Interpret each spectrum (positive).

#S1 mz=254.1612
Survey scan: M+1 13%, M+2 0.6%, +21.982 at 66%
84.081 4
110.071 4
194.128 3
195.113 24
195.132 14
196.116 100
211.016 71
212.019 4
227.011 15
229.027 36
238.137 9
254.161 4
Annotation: Composition C11H20N5O2+; not identified further. A better scan would help confirm this. Much of the strong signal is not assigned to this ion. It comes off at 1.3 min. CE 30.

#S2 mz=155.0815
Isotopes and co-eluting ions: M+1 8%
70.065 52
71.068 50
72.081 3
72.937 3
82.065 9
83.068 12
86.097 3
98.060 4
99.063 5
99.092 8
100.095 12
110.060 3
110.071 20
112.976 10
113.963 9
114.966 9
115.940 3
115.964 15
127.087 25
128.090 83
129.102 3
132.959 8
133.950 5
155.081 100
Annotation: Composition C7H11N2O2+; not identified further. May be an in-source fragment. It comes off at 1.3 min. CE 30.

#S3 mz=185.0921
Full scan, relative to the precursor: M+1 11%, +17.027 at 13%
44.049 6 C2H6N+ (C6H7NO3 lost)
59.037 2
60.044 6 C2H6NO+ (C6H7NO2 lost)
68.049 2 C4H6N+ (C4H7NO3 lost)
70.065 30 C4H8N+ (C4H5NO3 lost)
72.081 1
84.081 1
86.060 11 C4H8NO+ (C4H5NO2 lost)
86.096 13 C5H12N+ (C3HNO3 lost)
99.969 4
111.092 3 C6H11N2+ (C2H2O3 lost)
113.963 2
114.055 7 C5H8NO2+ (C3H5NO lost)
116.972 3
117.980 37
125.071 3 C6H9N2O+ (C2H4O2 lost)
127.975 3
137.071 2 C7H9N2O+ (CH4O2 lost)
139.087 9 C7H11N2O+ (CH2O2 lost)
139.988 3
140.995 2
143.959 7
157.097 15 C7H13N2O2+ (CO lost)
157.133 2
161.945 2
161.970 3
167.053 1
167.082 4 C8H11N2O2+ (H2O lost)
185.092 100 precursor
Annotation: Likely formula C8H12N2O3 ([M+H]+, ion C8H13N2O3+). It comes off at 1.3 min. CE 30.
Ranked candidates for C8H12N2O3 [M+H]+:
- S,R,R-cyclo(Ala, OHPro), CC1N=C(O)C2CC(O)CN2C1=O: 26%
- O=C1NC(CO)C(=O)N2CCCC12: 6%
- not listed: 68%

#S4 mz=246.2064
60.044 2
62.060 15 C2H8NO+ (C11H20O2 lost)
70.065 2
72.081 34 C4H10N+ (C9H18O3 lost)
73.028 13 C3H5O2+ (C10H23NO lost)
84.044 2
84.081 7 C5H10N+ (C8H18O3 lost)
86.096 17 C5H12N+ (C8H16O3 lost)
88.039 3 C3H6NO2+ (C10H22O lost)
101.071 31
102.091 61 C5H12NO+ (C8H16O2 lost)
103.075 4
118.086 19 C5H12NO2+ (C8H16O lost)
123.117 5 C9H15+ (C4H13NO3 lost)
129.066 14
129.091 4 C7H13O2+ (C6H15NO lost)
129.102 26
131.058 4
143.118 5
147.077 3
147.113 3
157.097 3
182.118 4
183.113 3
189.124 4
200.128 14
228.123 12
229.123 2
246.206 100 precursor
Annotation: Best ion formula, uncertain: C13H28NO3+. The spectrum may be mixed. It comes off at 1.3 min. CE 30.

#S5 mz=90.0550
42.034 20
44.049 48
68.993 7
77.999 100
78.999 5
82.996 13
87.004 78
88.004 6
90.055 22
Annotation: Likely formula C3H7NO2 ([M+H]+, ion C3H8NO2+). Much of the strong signal is not assigned to this ion. The spectrum may be mixed. It comes off at 1.3 min. CE 30.

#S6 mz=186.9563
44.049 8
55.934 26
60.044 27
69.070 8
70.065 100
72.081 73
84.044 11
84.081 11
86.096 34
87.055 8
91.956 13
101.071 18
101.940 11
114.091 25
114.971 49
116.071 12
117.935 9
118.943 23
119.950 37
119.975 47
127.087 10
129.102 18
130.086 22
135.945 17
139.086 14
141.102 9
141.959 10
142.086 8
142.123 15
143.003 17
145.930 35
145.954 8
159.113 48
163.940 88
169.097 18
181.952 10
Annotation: Likely iron adduct ion: FeC4H5NO4+. The spectrum may be mixed. It comes off at 1.3 min. CE 30.

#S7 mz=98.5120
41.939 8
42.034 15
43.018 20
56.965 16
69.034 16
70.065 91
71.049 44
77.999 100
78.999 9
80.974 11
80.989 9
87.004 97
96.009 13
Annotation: Unknown. It comes off at 1.3 min. CE 30.

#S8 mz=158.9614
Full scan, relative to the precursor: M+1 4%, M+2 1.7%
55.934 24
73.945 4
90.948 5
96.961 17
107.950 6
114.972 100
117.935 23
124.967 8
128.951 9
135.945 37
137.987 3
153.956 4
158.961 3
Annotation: Reads as inorganic or metal-containing ion. It comes off at 1.3 min. CE 30.

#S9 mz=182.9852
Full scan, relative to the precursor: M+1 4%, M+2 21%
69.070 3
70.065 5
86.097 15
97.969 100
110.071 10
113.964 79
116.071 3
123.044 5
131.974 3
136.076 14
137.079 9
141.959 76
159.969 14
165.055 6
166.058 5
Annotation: Reads as inorganic or metal-containing ion. It comes off at 1.3 min. CE 30.

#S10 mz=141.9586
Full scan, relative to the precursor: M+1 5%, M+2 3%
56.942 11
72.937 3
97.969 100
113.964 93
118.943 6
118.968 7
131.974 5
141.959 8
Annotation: Reads as inorganic or metal-containing ion. It comes off at 1.3 min. CE 30.

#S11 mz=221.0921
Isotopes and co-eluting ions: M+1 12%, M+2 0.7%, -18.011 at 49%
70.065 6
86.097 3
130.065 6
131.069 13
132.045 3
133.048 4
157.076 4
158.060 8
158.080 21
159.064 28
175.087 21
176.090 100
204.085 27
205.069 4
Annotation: Best ion formula, uncertain: C11H13N2O3+. Much of the strong signal is not assigned to this ion. It comes off at 1.3 min. CE 30.

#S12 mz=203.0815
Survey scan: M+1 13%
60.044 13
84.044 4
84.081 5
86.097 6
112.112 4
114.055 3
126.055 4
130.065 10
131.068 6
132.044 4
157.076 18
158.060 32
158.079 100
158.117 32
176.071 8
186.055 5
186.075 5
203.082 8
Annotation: Composition C11H11N2O2+; not identified further. A better scan would help confirm this. Much of the strong signal is not assigned to this ion. It comes off at 1.3 min. CE 30.

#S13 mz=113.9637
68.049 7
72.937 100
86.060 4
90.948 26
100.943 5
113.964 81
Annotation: Likely iron adduct ion: FeC2H4NO+. It comes off at 1.4 min. CE 30.

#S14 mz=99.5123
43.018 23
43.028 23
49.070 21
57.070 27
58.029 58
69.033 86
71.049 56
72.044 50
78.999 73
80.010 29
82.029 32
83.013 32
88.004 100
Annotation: No confident match or formula. The spectrum may be mixed. It comes off at 1.4 min. CE 30.

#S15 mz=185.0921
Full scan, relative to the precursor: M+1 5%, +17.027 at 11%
44.049 7 C2H6N+ (C6H7NO3 lost)
53.939 1
60.044 5 C2H6NO+ (C6H7NO2 lost)
68.049 1 C4H6N+ (C4H7NO3 lost)
69.070 2 C5H9+ (C3H4N2O3 lost)
70.065 27 C4H8N+ (C4H5NO3 lost)
72.081 2 C4H10N+ (C4H3NO3 lost)
84.045 1
84.081 2 C5H10N+ (C3H3NO3 lost)
86.060 14 C4H8NO+ (C4H5NO2 lost)
86.097 14 C5H12N+ (C3HNO3 lost)
98.060 2 C5H8NO+ (C3H5NO2 lost)
99.969 5
111.092 3 C6H11N2+ (C2H2O3 lost)
112.976 2
113.964 3
114.055 11 C5H8NO2+ (C3H5NO lost)
116.972 4
117.955 2
117.980 35
125.071 3 C6H9N2O+ (C2H4O2 lost)
127.976 5
129.102 1 C6H13N2O+ (C2O2 lost)
137.072 1
139.087 9 C7H11N2O+ (CH2O2 lost)
139.988 3
140.071 5 C7H10NO2+ (CH3NO lost)
140.996 2
143.960 7
157.097 14 C7H13N2O2+ (CO lost)
157.133 1
158.061 1
161.945 3
161.969 2
167.083 4
185.092 100 precursor
Annotation: Likely formula C8H12N2O3 ([M+H]+, ion C8H13N2O3+). It comes off at 1.4 min. CE 30.
Ranked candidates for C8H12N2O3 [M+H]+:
- S,R,R-cyclo(Ala, OHPro), CC1N=C(O)C2CC(O)CN2C1=O: 26%
- O=C1NC(CO)C(=O)N2CCCC12: 6%
- not listed: 68%

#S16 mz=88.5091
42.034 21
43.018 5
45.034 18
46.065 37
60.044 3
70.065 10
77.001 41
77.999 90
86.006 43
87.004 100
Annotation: No confident match or formula. The spectrum may be mixed. It comes off at 1.4 min. CE 30.

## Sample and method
Species: Lacticaseibacillus casei
Instrument: Thermo Orbitrap Exploris 120
Dose: 1.5 mM
Medium: MRS
Treatment: hydrogen peroxide oxidative stress
Method: positive ion mode, reversed phase
Time: 2 hours
Genotype: wild type
Material: bacterial cells
Data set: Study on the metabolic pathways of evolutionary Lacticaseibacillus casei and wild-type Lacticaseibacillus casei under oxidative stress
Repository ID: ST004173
